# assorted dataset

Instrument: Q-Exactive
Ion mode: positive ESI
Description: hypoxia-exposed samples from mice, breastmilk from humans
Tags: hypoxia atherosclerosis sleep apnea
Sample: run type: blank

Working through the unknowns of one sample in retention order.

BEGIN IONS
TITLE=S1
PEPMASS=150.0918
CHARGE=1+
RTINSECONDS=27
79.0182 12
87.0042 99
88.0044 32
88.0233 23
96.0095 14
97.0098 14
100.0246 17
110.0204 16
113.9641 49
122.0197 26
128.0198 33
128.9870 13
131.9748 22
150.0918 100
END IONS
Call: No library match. No confident formula. Small ions: 79.0182 C5H3O+.

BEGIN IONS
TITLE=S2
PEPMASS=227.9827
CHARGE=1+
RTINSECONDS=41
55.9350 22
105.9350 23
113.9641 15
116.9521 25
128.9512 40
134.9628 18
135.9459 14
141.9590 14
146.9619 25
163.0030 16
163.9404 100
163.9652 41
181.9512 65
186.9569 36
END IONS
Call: Likely inorganic or metal-containing ion.

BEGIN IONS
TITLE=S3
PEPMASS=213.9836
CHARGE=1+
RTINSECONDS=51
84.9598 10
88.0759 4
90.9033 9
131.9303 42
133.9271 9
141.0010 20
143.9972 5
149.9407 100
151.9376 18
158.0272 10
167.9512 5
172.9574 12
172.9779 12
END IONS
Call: Likely inorganic or metal-containing ion.

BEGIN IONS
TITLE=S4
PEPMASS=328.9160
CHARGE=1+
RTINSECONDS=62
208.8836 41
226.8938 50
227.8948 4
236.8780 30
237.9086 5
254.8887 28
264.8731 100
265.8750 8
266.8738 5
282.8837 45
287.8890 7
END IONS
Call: Likely inorganic or metal-containing ion.

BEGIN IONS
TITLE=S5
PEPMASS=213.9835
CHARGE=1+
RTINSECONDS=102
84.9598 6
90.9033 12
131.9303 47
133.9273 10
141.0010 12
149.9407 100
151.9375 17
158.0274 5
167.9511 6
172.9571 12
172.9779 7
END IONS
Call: Likely inorganic or metal-containing ion.

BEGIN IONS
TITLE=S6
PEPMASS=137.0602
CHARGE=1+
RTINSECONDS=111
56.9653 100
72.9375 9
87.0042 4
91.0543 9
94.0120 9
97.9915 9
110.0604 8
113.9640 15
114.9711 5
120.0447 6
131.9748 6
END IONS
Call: Composition C8H9O2+; not identified further. Possibly formed in the source.

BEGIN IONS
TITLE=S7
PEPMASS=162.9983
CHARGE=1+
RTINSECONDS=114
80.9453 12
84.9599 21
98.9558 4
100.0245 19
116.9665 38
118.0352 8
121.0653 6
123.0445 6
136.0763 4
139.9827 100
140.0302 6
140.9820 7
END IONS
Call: Likely inorganic or metal-containing ion. This scan alone may not settle the call.

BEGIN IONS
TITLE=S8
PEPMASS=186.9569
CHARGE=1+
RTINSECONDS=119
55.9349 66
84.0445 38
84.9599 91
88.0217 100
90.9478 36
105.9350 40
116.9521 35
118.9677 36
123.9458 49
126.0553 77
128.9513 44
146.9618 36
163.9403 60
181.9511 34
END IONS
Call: Likely inorganic or metal-containing ion.

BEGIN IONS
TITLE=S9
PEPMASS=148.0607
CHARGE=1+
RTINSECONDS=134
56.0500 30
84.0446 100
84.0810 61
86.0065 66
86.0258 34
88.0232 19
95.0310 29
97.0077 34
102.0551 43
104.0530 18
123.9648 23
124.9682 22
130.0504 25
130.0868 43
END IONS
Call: Tentatively glutamic acid, NC(CCC(=O)O)C(=O)O (C5H9NO4, [M+H]+).

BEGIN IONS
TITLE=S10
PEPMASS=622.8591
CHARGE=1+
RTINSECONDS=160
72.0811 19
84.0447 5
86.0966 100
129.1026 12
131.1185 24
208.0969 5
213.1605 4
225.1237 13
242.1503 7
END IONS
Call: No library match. No confident formula. Small ions: 131.1185 C6H15N2O+, 86.0966 C5H12N+, 72.0811 C4H10N+. Commonly read as 86.0966 (leucine or isoleucine immonium), though other structures fit.

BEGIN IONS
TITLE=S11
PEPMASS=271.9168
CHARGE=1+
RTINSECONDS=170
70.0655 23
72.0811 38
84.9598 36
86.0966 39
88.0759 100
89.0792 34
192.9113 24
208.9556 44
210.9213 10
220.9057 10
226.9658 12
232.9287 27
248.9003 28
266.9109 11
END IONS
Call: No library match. No confident formula. Small ions: 70.0655 C4H8N+. Commonly read as 70.0655 (proline immonium), though other structures fit.

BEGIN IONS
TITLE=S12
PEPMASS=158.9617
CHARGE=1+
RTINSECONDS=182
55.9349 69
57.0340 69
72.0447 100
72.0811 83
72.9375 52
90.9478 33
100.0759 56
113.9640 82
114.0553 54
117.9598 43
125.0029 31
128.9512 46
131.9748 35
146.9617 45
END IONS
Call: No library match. No confident formula. Mass differences fit CH2O to 128.9512.

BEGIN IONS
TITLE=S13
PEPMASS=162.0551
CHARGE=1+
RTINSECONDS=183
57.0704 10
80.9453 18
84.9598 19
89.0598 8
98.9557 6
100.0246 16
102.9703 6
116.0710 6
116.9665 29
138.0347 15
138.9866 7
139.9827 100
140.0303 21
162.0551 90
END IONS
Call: Best ion formula, uncertain: C9H8NO2+. Some main peaks are unassigned, so the spectrum may be mixed.

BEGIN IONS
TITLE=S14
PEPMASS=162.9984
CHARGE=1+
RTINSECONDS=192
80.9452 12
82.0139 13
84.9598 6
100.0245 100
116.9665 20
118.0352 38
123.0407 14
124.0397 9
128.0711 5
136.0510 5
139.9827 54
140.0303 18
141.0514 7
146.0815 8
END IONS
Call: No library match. No confident formula.

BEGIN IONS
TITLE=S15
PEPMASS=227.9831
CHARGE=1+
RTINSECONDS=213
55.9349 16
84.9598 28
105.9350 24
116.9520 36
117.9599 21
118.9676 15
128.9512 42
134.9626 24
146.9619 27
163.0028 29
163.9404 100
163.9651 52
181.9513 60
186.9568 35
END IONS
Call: Likely inorganic or metal-containing ion.

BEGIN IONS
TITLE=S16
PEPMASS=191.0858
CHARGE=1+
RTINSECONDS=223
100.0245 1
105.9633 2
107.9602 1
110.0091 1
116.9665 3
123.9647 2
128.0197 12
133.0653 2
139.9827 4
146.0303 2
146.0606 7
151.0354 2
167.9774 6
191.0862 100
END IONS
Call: Best ion formula, uncertain: C15H11+. Possibly formed in the source.

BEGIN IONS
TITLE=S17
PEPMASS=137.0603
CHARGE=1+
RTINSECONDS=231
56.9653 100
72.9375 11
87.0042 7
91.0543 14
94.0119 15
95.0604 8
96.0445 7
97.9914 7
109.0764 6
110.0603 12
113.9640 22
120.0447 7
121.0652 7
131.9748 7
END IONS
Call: Composition C8H9O2+; not identified further. Possibly formed in the source.

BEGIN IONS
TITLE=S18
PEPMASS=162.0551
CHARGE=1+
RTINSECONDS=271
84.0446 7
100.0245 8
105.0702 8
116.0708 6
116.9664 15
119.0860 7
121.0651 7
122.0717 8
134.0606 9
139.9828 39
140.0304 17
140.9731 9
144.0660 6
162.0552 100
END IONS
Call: C9H8NO2+; most likely C9H7NO2 as [M+H]+. No structure assigned.

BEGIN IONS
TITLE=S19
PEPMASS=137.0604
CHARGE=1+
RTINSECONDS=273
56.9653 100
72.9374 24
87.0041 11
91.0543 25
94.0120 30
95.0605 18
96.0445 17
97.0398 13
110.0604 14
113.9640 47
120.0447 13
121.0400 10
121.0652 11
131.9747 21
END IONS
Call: Best ion formula, uncertain: C8H9O2+. Possibly formed in the source.

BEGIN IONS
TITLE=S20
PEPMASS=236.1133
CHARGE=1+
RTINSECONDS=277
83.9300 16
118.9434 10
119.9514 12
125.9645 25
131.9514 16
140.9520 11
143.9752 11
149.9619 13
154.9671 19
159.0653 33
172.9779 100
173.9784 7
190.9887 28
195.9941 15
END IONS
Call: Composition C9H18NO6+; not identified further. Some main peaks are unassigned, so the spectrum may be mixed.

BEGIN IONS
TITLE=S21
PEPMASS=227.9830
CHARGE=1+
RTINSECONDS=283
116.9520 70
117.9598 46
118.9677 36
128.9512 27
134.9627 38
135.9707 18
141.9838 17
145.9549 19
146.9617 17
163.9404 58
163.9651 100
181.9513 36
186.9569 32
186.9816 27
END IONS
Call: Likely inorganic or metal-containing ion.

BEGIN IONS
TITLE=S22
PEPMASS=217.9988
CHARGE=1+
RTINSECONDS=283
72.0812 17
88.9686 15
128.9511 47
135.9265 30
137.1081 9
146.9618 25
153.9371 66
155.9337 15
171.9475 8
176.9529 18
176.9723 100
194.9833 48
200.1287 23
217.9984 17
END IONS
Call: Likely inorganic or metal-containing ion.

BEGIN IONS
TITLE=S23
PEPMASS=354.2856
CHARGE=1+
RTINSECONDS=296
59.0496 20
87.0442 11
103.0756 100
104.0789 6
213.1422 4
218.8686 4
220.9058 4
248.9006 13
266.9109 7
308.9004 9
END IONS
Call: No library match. No confident formula. Small ions: 103.0756 C5H11O2+, 87.0442 C4H7O2+, 59.0496 C3H7O+.

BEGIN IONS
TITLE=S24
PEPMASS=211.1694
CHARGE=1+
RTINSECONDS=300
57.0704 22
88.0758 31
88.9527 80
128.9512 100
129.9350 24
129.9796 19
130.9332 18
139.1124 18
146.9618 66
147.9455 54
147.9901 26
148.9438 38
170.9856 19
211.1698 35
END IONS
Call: Composition C13H23O2+; not identified further. This scan alone may not settle the call. Some main peaks are unassigned, so the spectrum may be mixed.

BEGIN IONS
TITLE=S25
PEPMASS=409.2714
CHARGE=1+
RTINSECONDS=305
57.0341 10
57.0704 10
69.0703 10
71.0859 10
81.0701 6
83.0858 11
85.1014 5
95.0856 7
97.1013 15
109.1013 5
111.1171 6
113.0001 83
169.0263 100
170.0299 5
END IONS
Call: Fragment formulas: 169.0263 C4H10O5P+, 113.0001 CH6O4P+, 97.1013 C7H13+, 83.0858 C6H11+. C20H42O6P+; most likely C20H41O6P as [M+H]+. No structure assigned.
Possible structures for C20H41O6P [M+H]+ (probability): CCCCCCCCCCCCCCCC1OCC(COP(=O)(O)OC)O1 (in silico): 0.19; other: 0.81

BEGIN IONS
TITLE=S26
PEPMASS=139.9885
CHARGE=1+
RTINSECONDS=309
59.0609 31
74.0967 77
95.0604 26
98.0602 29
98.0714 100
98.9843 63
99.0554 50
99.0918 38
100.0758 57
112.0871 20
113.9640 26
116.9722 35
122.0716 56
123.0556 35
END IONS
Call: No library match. No confident formula.

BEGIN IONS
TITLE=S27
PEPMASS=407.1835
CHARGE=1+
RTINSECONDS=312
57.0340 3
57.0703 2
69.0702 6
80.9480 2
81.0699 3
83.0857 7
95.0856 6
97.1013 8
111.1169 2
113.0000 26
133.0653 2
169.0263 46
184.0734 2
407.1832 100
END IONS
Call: Best ion formula, uncertain: C23H28NaO5+.

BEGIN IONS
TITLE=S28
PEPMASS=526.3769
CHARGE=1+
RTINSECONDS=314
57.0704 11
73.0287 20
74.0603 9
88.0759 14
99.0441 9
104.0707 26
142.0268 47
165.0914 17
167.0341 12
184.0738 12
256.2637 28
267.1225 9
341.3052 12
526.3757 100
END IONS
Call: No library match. No confident formula. Small ions: 104.0707 C4H10NO2+, 88.0759 C4H10NO+, 73.0287 C3H5O2+.

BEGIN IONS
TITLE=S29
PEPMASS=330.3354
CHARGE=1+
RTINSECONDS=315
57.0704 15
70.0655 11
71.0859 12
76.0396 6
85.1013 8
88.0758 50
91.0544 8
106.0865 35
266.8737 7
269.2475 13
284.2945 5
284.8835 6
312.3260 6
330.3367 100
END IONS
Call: Best ion formula, uncertain: C20H44NO2+. This scan alone may not settle the call.
